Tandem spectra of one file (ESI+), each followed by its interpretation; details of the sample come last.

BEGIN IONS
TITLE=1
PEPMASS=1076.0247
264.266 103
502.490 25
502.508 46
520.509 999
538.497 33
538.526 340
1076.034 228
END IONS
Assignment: Composition C68H135N2O6+; not identified further. Much of the strong signal is not assigned to this ion. Retention 6.9 min.

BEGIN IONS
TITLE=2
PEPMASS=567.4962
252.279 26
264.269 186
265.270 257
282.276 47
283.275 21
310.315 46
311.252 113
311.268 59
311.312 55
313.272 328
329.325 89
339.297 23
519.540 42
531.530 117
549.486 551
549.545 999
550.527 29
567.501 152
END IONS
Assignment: Tentative composition C35H67O5+. This scan alone may not settle the call. Retention 7.5 min.

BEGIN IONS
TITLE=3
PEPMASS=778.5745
294.315 59 C20H40N+
307.300 66 C21H39O+
356.294 21
361.275 67 C23H37O3+
387.289 988 C25H39O3+
392.293 726
415.320 23
418.308 55
466.328 38
510.299 132 C27H45NO6P+
637.556 536 C43H73O3+
760.565 80 C45H79NO6P+ (H2O lost)
776.091 25
778.574 999 C45H81NO7P+ precursor
END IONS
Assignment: A weak lead: PE O-40:6, C45H80NO7P, [M+H]+. Confidence 0.55. Retention 7.3 min.

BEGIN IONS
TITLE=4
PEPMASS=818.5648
164.006 12
184.073 33
633.581 110
655.571 29
656.619 5
677.544 107 C43H74NaO4+
760.589 129
775.524 60 C43H77NaO8P+ (C2H5N lost)
816.012 8
818.569 999 C45H82NNaO8P+ precursor
END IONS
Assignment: Tentative composition C45H82NNaO8P+. Likely class: Glycerophospholipids. Confidence 0.86. Retention 7.3 min.

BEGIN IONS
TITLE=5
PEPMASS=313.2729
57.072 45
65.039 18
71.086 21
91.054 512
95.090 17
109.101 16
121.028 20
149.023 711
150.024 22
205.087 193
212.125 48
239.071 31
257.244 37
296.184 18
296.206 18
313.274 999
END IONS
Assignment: Composition C19H37O3+; not identified further. May be an in-source fragment. Retention 7.5 min.

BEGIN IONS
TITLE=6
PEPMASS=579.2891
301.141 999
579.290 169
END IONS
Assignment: Composition C32H44NaO8+; not identified further. This scan alone may not settle the call. Confidence 0.93. Retention 7.4 min.

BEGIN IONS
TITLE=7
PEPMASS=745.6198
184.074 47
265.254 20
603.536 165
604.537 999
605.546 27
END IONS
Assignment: Tentative composition C42H86N2O6P+. Retention 6.8 min.

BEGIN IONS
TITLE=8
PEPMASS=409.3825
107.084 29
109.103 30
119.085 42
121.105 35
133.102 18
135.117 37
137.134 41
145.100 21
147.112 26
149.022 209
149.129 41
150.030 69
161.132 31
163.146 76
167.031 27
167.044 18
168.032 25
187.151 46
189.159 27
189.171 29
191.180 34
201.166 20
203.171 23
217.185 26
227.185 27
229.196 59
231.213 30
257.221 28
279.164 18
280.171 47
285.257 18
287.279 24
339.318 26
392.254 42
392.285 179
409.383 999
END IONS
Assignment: Small ions: 161.132 C12H17+, 147.112 C6H15N2O2+, 135.117 C10H15+, 133.102 C10H13+, 119.085 C9H11+. Formula: undetermined. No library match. Retention 6.7 min.

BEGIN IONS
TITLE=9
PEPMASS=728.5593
265.253 17
292.300 26
305.284 20
339.290 728 C21H39O3+
364.263 47
365.304 113 C23H41O3+
390.278 430
462.298 56 C23H45NO6P+
464.314 15
587.540 302 C39H71O3+
710.543 43 C41H77NO6P+ (H2O lost)
728.558 999 C41H79NO7P+ precursor
END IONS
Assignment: A weak lead: PE O-36:3, C41H78NO7P, [M+H]+. Confidence 0.55. Retention 7.1 min.

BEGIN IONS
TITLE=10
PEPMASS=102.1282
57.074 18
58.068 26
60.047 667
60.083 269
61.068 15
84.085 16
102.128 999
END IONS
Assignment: Tentative composition C6H16N+. Retention 7.4 min.

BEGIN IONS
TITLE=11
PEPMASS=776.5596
294.316 62 C20H40N+
307.300 69 C21H39O+
354.280 19
385.273 946
392.292 745
466.330 29
508.283 114 C27H43NO6P+
635.540 444 C43H71O3+
758.549 72 C45H77NO6P+ (H2O lost)
774.081 21
776.558 999 C45H79NO7P+ precursor
END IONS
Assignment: A weak lead: PE O-40:7, C45H78NO7P, [M+H]+. Confidence 0.51. Retention 7.1 min.

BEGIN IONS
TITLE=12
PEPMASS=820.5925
184.073 999 C5H15NO4P+
679.566 784 C45H75O4+
762.602 74
817.995 40
END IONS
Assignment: Tentative composition C47H83NO8P+. Confidence 0.55. Retention 6.9 min.

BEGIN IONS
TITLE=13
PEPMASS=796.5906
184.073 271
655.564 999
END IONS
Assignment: Formula: undetermined. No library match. Retention 7.2 min.

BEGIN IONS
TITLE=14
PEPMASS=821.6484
638.585 124
680.567 24
681.582 49
762.578 202 C43H82NNaO6P+ (C3H9N lost)
821.651 999 C46H91N2NaO6P+ precursor
END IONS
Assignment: Likely the lipid SM 41:2;O2 (C46H91N2O6P, [M+Na]+). Confidence 0.83. Retention 7.4 min.

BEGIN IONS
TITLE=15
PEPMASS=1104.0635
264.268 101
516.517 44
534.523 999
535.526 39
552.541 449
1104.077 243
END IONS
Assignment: Tentative composition C70H139N2O6+. Much of the strong signal is not assigned to this ion. Retention 7.2 min.

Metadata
Organism or sample type: Mus musculus
Study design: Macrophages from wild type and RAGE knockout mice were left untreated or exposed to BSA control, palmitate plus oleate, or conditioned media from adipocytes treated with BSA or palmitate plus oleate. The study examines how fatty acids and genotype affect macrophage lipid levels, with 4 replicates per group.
Genotype: RAGE knockout
Method: QTOF positive mode
Treatment: adipocyte conditioned medium, BSA
Material: macrophages
Project: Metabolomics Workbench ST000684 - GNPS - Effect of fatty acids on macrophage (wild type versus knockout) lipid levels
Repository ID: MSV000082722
